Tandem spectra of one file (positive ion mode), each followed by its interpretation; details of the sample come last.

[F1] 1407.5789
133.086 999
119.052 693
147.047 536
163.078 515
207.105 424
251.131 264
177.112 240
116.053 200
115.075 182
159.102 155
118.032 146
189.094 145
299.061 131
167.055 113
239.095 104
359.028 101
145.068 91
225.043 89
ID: Fragments with one fitting formula: 159.102 C8H15O3+, 115.075 C6H11O2+. Retention 11.3 min.

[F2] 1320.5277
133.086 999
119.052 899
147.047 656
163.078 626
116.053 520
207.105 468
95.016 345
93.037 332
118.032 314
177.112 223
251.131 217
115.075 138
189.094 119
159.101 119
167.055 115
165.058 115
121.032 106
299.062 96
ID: Fragments with one fitting formula: 159.101 C8H15O3+, 115.075 C6H11O2+. Retention 11.3 min.

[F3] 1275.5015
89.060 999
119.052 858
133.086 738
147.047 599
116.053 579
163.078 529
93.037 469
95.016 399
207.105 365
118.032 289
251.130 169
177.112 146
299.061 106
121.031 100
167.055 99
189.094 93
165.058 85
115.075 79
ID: Fragments with one fitting formula: 115.075 C6H11O2+, 89.060 C4H9O2+. Retention 11.4 min.

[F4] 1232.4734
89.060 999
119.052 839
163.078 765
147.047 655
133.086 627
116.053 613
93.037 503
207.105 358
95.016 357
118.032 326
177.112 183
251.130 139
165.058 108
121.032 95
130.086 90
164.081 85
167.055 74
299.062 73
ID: Fragments with one fitting formula: 130.086 C6H12NO2+, 89.060 C4H9O2+. Retention 11.4 min.

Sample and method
Source given for the study: built environment
Mass spectrometer: Q Exactive
Preparation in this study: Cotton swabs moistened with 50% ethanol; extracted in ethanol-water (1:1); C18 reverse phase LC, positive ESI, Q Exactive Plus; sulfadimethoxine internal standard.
Sample metadata: surface location: WomensRestroom_DoorHandle; method: C18 positive ESI Q Exactive Plus; extract: 50% ethanol; setting: research building; material: metal surface swab
Dataset: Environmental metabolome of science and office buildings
